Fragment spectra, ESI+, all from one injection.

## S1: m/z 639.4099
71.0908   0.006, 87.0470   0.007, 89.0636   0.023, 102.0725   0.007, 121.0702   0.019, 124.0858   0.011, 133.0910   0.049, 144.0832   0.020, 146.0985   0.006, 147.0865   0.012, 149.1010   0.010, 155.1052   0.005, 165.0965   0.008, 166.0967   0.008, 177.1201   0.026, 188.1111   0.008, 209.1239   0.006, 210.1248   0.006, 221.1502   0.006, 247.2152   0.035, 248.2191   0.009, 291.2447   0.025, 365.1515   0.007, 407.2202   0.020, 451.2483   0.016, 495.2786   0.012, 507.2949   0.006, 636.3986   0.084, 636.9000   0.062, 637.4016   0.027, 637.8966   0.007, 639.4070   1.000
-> Tentative composition C33H60NaO10+. This scan alone may not settle the call. Eluted at 7.0 min.

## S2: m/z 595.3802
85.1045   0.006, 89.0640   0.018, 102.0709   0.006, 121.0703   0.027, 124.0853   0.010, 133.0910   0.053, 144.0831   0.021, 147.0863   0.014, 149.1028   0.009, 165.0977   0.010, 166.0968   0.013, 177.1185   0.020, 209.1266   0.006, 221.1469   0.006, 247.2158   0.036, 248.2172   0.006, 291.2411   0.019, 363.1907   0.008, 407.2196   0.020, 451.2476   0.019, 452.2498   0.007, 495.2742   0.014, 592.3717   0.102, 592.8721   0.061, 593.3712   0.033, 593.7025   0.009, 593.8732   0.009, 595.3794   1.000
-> Tentative composition C31H56NaO9+. This scan alone may not settle the call. Eluted at 7.0 min.

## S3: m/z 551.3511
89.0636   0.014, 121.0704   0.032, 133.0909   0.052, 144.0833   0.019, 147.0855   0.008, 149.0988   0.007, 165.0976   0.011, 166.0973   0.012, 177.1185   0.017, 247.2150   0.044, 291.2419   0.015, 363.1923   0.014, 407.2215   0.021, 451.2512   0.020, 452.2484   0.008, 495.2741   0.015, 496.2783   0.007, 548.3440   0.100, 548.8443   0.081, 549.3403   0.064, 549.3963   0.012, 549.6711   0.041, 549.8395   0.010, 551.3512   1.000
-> Tentative composition C29H52NaO8+. This ion alone may not settle the call. Eluted at 7.0 min.

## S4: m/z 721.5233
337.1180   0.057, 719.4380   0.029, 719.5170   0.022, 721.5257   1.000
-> Ion formula C40H74NaO9+; adduct and structure open. This ion alone may not settle the call. Eluted at 7.9 min.

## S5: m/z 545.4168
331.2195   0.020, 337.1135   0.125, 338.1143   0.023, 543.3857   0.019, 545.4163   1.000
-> Tentative composition C32H58NaO5+. This ion alone may not settle the call. Eluted at 7.9 min.

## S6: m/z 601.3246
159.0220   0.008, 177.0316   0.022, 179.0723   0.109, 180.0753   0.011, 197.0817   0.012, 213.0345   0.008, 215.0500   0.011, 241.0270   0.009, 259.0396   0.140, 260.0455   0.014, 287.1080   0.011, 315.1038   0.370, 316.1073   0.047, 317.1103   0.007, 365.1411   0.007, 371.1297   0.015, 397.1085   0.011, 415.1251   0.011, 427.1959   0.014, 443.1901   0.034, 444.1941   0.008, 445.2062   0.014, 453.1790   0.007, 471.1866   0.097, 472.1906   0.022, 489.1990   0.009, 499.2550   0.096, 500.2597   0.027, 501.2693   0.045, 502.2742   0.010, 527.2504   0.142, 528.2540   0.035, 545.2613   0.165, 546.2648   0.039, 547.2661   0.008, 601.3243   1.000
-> Losses from the precursor: C4H8 to 545.2613. Formula candidates: C30H49O12+, score 0.25. Eluted at 8.2 min.

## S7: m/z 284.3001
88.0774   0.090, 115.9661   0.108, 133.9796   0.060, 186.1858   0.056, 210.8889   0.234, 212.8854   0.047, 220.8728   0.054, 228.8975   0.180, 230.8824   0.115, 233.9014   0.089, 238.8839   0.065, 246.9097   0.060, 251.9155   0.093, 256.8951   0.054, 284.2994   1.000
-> Reads as inorganic or metal-containing ion. This scan alone may not settle the call. Eluted at 8.5 min.

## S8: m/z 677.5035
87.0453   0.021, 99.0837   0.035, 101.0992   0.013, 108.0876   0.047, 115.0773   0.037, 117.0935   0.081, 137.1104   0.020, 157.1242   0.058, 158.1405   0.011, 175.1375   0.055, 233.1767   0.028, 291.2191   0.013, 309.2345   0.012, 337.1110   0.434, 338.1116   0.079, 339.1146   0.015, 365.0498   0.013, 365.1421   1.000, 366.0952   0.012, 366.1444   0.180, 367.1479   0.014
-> Tentative composition C37H70N2NaO7+. This scan alone may not settle the call. Eluted at 9.0 min.

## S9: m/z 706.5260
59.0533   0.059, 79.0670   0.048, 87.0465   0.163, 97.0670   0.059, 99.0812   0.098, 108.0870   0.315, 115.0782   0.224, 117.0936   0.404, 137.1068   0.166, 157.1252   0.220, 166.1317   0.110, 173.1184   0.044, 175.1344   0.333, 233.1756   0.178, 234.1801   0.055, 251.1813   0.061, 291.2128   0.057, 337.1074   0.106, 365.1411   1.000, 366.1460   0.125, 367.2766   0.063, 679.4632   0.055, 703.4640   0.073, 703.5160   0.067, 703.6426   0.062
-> Tentative composition C41H73NO6P+. This ion alone may not settle the call. Eluted at 9.2 min.

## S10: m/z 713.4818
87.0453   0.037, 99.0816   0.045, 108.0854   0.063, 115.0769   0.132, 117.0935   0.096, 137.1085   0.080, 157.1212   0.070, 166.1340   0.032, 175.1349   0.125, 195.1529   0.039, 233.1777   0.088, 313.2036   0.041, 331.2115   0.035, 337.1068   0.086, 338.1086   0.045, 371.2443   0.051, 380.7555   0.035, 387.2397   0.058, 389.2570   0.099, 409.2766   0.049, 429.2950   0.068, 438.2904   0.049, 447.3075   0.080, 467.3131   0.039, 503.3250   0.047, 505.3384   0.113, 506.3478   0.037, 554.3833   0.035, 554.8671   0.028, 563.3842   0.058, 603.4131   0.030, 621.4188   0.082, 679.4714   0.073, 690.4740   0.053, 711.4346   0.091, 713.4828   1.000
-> Fragments with one fitting formula: 137.1085 C8H13N2+, 87.0453 C4H7O2+. Eluted at 9.3 min.

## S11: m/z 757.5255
115.0776   0.006, 117.0915   0.015 C6H13O2+, 157.1069   0.006, 175.1378   0.006, 233.1834   0.006, 389.2534   0.013, 447.2994   0.018, 505.3359   0.012, 563.3734   0.007, 621.4268   0.010, 679.4818   0.008, 738.5125   0.006, 755.4608   0.009, 757.5273   1.000 precursor
-> Tentative composition C42H75N2NaO6P+. This ion alone may not settle the call. Eluted at 9.4 min.

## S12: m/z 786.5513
108.0858   0.007, 117.0922   0.009 C6H13O2+, 157.1030   0.013 C12H13+, 175.1283   0.006, 186.1268   0.013, 215.1439   0.009 C15H19O+, 233.1788   0.007, 313.2036   0.008, 337.1138   0.006, 389.2585   0.008, 447.2985   0.011, 505.3365   0.017, 506.3401   0.007, 563.3953   0.009, 564.3959   0.008, 621.4152   0.009, 621.4454   0.014, 622.4281   0.006, 679.4632   0.012, 786.5480   1.000 precursor
-> Tentative composition C44H78NNaO7P+. This ion alone may not settle the call. Eluted at 9.6 min.

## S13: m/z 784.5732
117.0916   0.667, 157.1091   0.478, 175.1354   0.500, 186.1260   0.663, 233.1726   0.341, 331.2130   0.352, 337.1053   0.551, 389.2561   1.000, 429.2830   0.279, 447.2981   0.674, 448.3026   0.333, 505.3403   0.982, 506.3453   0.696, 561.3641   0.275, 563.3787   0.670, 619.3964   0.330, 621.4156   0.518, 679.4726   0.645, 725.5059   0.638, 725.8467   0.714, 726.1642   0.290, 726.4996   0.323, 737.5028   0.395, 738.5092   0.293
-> Tentative composition C44H83NO6PS+. This scan alone may not settle the call. Eluted at 9.6 min.

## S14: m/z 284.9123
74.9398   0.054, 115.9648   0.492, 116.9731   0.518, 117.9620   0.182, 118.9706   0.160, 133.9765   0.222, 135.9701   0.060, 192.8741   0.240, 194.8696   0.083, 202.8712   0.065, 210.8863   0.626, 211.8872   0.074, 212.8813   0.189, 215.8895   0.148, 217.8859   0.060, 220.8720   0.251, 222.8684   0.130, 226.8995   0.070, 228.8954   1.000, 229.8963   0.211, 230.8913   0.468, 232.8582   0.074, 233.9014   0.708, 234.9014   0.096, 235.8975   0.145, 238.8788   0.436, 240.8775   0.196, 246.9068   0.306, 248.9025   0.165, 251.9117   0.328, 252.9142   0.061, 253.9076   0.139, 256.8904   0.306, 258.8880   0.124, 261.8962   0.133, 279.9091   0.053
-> Reads as inorganic or metal-containing ion. Eluted at 10.5 min.

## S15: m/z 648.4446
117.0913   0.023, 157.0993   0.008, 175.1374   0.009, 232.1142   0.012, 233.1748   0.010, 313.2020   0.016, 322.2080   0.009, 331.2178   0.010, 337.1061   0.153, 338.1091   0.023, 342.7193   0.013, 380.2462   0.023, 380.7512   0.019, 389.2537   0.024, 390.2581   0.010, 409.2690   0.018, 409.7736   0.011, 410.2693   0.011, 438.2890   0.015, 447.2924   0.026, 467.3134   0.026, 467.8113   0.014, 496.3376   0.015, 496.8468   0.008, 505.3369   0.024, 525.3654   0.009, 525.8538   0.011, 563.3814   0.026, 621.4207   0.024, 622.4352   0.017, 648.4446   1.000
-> Formula candidates: C37H62NO8+, score 0.13. Eluted at 10.9 min.

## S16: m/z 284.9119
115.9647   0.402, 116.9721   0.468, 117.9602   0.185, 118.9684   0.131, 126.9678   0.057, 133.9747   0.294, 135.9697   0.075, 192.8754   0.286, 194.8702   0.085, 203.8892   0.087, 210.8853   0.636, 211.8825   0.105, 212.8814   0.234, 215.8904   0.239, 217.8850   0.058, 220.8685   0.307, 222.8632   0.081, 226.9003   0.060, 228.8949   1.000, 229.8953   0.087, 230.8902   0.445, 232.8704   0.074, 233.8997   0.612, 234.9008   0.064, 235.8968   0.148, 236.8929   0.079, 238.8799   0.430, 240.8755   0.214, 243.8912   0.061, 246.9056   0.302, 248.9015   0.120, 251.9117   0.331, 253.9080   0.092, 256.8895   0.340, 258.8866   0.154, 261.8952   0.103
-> Reads as inorganic or metal-containing ion. Eluted at 11.0 min.

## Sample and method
Species: Homo sapiens
Instrument: maXis
Preparation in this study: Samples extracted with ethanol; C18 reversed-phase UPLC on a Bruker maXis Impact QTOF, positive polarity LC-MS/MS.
Method: C18 RP-UPLC maXis Impact positive mode
Material: skin swab
Clinical group: healthy late preterm infant
Keywords: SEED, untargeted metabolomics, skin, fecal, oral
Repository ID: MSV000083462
